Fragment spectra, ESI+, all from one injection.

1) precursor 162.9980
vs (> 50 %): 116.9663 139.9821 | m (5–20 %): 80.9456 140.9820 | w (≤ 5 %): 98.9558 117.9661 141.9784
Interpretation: Reads as inorganic or metal-containing ion. RT 93 s.

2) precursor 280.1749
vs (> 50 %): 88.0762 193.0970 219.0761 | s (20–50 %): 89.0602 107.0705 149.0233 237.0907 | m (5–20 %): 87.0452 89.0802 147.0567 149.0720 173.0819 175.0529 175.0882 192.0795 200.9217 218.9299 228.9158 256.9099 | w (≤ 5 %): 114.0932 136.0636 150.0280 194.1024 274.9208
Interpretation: Ion formula probably C12H26NO6+. RT 93 s.

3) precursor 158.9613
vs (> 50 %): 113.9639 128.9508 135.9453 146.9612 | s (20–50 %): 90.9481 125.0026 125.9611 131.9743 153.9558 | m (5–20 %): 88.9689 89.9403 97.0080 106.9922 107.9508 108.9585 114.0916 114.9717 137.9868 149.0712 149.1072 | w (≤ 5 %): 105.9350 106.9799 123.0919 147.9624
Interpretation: Reads as inorganic or metal-containing ion. RT 95 s.

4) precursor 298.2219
vs (> 50 %): 89.0602 [C4H9O2+] 133.0859 283.1748 | s (20–50 %): 149.0710 177.1119 253.1686 | m (5–20 %): 87.0453 [C4H7O2+] 103.0406 [C4H7O3+] 103.0757 [C5H11O2+] 107.0718 [C4H11O3+] 123.0919 147.1032 [C7H15O3+] 151.0884 192.0769 193.0994 195.1253 254.0613 298.2263 [C13H32NO6+ (precursor)]
Interpretation: C13H32NO6+; most likely C13H28O6 as [M+NH4]+. No structure assigned. RT 95 s.

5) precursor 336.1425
vs (> 50 %): 336.1427 [C16H19N5NaO2+ (precursor)] | m (5–20 %): 214.0585 [C9H9N3NaO2+] | w (≤ 5 %): 145.0751 188.0813 215.0638 291.1162 293.1411 [C15H18N4NaO+] 319.1158 [C16H16N4NaO2+] 320.1240
Interpretation: C16H19N5NaO2+; most likely C16H19N5O2 as [M+Na]+. No structure assigned. RT 96 s.

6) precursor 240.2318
vs (> 50 %): 158.1539 [C9H20NO+] 240.2318 [C15H30NO+ (precursor)] | m (5–20 %): 76.0763 [C3H10NO+] 83.0868 [C6H11+] 114.0929 [C6H12NO+] 125.0169 140.1433 [C9H18N+] 159.1590 194.9433 217.9595 | w (≤ 5 %): 89.0610
Interpretation: C15H30NO+; most likely C15H29NO as [M+H]+. No structure assigned. Class: Organonitrogen compounds. RT 96 s.
Chance of each structure for C15H29NO [M+H]+: 1-(dicyclohexylamino)propan-2-ol, CC(O)CN(C1CCCCC1)C1CCCCC1 0.10; something else 0.90

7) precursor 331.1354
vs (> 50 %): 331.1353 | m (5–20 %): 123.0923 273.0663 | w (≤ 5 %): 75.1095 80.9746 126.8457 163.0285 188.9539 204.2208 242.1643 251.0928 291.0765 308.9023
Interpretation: Ion formula probably C13H24NaO8+. This ion alone may not settle the call. RT 96 s.

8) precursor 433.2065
vs (> 50 %): 155.0701 | s (20–50 %): 173.0806 433.2063 [C20H33O10+ (precursor)] | m (5–20 %): 83.0496 [C5H7O+] 111.0442 [C6H7O2+] 156.0735 217.1067 [C10H17O5+] 389.1800 [C18H29O9+] | w (≤ 5 %): 127.0754 [C7H11O2+] 129.0546 [C6H9O3+]
Interpretation: [M+H]+ of C20H32O10; best candidate, uncertain: 1,4,7,14,17,20-hexaoxacyclohexacosane-8,13,21,26-tetrone, O=C1CCCCC(=O)OCCOCCOC(=O)CCCCC(=O)OCCOCCO1. Class: Carboxylic acids and derivatives. RT 96 s.
Chance of each structure for C20H32O10 [M+H]+: 1,4,7,14,17,20-hexaoxacyclohexacosane-8,13,21,26-tetrone, O=C1CCCCC(=O)OCCOCCOC(=O)CCCCC(=O)OCCOCCO1 0.67; something else 0.33

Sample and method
Organism or sample type: Homo sapiens
Mass spectrometer: Q Exactive
Preparation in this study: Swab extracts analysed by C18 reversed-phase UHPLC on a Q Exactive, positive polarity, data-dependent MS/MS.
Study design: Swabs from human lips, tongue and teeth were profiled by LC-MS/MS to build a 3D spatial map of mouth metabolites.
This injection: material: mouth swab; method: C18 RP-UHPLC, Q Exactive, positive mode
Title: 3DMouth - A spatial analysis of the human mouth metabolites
